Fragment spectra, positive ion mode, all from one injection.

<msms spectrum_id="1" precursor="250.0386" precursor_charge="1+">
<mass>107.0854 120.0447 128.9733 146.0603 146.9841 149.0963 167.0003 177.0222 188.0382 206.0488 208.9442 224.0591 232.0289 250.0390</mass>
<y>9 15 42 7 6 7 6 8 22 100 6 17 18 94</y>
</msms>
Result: Probably not a sample metabolite as such: calcium adduct ion, CaC10H12NO4+. Estimated probability 0.80. RT = 124 s

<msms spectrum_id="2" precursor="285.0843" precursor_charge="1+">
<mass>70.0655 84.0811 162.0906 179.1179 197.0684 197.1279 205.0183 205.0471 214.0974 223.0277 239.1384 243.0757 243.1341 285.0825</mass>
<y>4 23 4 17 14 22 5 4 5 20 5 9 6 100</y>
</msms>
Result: Low-mass fragments fit 84.0811 C5H10N+, 70.0655 C4H8N+. RT = 121 s

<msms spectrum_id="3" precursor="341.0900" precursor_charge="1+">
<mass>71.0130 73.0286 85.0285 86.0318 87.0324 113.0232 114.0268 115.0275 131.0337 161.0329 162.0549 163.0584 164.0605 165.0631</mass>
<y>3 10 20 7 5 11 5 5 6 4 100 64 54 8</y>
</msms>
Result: Low-mass fragments fit 113.0232 C5H5O3+, 85.0285 C4H5O2+, 73.0286 C3H5O2+. RT = 125 s

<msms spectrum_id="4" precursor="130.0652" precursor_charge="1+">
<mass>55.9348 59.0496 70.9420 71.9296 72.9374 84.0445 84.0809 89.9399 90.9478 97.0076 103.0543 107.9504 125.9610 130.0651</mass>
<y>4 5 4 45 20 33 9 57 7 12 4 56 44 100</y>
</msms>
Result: Best ion formula, uncertain: C9H8N+. Much of the strong signal is not assigned to this ion. RT = 119 s

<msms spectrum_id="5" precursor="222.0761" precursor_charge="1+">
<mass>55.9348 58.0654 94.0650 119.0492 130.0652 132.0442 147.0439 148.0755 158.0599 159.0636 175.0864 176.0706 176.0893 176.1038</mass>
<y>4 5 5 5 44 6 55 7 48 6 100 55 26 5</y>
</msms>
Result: Best ion formula, uncertain: C11H12NO4+. Estimated probability 0.87. RT = 124 s.
Peaks: 58.0654 = C3H8N+ (C8H4O4 lost); 94.0650 = C6H8N+ (C5H4O4 lost); 119.0492 = C8H7O+ (C3H5NO3 lost); 130.0652 = C9H8N+ (C2H4O4 lost); 132.0442 = C8H6NO+ (C3H6O3 lost); 147.0439 = C9H7O2+ (C2H5NO2 lost); 148.0755 = C9H10NO+ (C2H2O3 lost); 158.0599 = C10H8NO+ (CH2O2 + H2O lost); 176.0706 = C10H10NO2+ (CH2O2 lost)

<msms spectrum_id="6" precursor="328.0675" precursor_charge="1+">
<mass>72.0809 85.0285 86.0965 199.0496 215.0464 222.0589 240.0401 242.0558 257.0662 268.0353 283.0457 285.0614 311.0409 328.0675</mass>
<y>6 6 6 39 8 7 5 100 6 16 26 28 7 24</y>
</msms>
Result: Mass differences fit HNCO to 285.0614, CH3NO to 283.0457. Low-mass fragments fit 86.0965 C5H12N+, 85.0285 C4H5O2+, 72.0809 C4H10N+. RT = 118 s

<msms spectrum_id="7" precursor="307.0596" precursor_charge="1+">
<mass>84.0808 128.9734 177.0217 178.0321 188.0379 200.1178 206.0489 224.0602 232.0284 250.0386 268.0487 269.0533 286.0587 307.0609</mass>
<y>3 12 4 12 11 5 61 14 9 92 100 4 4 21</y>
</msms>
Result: Probably not a sample metabolite as such: calcium adduct ion, CaC12H15N2O5+. Estimated probability 0.69. RT = 124 s

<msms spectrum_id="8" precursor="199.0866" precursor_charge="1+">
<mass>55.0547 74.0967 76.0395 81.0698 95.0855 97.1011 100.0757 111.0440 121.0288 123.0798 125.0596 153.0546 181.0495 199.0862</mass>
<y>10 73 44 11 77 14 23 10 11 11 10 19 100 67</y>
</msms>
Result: Best ion formula, uncertain: C12H11N2O+. Much of the strong signal is not assigned to this ion. RT = 122 s

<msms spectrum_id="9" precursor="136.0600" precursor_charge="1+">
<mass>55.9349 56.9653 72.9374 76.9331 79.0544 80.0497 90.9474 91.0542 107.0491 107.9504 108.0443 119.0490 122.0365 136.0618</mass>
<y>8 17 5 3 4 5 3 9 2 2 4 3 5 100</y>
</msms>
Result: No confident match or formula. RT = 117 s

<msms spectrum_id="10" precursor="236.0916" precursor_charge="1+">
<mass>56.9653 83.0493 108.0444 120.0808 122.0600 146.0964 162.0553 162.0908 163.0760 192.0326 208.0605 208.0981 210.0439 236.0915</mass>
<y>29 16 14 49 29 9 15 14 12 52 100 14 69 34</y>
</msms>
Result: Best ion formula, uncertain: C12H14NO4+. Estimated probability 0.55. RT = 115 s.
Peaks: 83.0493 = C5H7O+ (C7H7NO3 lost); 108.0444 = C6H6NO+ (C6H8O3 lost); 120.0808 = C8H10N+ (C4H4O4 lost); 122.0600 = C7H8NO+ (C5H6O3 lost); 146.0964 = C10H12N+ (C2H2O4 lost); 162.0553 = C9H8NO2+ (C3H6O2 lost); 162.0908 = C10H12NO+ (C2H2O3 lost); 163.0760 = C10H11O2+ (C2H3NO2 lost); 208.0605 = C10H10NO4+ (C2H4 lost); 236.0915 = precursor

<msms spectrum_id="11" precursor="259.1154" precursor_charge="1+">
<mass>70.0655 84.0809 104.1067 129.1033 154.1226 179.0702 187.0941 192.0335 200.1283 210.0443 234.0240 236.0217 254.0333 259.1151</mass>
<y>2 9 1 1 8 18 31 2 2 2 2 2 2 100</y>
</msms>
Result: Low-mass fragments fit 154.1226 C9H16NO+, 84.0809 C5H10N+, 70.0655 C4H8N+. RT = 118 s

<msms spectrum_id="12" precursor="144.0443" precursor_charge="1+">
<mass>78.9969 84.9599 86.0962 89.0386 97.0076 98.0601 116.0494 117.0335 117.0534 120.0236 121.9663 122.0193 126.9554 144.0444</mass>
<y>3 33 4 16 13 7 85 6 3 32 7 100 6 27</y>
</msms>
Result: The ion is C9H6NO+. RT = 124 s

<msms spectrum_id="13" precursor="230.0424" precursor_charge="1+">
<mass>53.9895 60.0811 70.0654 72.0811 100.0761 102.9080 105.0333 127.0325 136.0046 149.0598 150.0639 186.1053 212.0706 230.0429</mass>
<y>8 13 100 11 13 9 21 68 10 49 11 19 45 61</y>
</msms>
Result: The ion is C10H9NNaO4+. Another ion of the same compound would help confirm this. RT = 118 s

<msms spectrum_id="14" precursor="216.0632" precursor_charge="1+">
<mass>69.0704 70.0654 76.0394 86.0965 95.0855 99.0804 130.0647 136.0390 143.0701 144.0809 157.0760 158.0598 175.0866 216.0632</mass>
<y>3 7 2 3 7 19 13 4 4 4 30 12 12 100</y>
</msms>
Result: The ion is C10H11NNaO3+. Another ion of the same compound would help confirm this. RT = 123 s

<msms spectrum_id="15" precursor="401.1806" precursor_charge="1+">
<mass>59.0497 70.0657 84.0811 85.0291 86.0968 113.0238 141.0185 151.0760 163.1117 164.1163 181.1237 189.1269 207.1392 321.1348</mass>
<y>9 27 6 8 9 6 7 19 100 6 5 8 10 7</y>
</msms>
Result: Low-mass fragments fit 163.1117 C11H15O+, 151.0760 C9H11O2+, 141.0185 C6H5O4+, 113.0238 C5H5O3+, 86.0968 C5H12N+, 85.0291 C4H5O2+, 84.0811 C5H10N+, 70.0657 C4H8N+, 59.0497 C3H7O+. RT = 120 s

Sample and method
Organism: Mus musculus
Acquired on: Q Exactive
Method: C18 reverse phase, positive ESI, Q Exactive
Extract: methanol-water (1:1)
Sex: female
Material: kidney
Title: ABX 3D Mouse Plates 17-21
Tags: Antibiotics, mouse models
MassIVE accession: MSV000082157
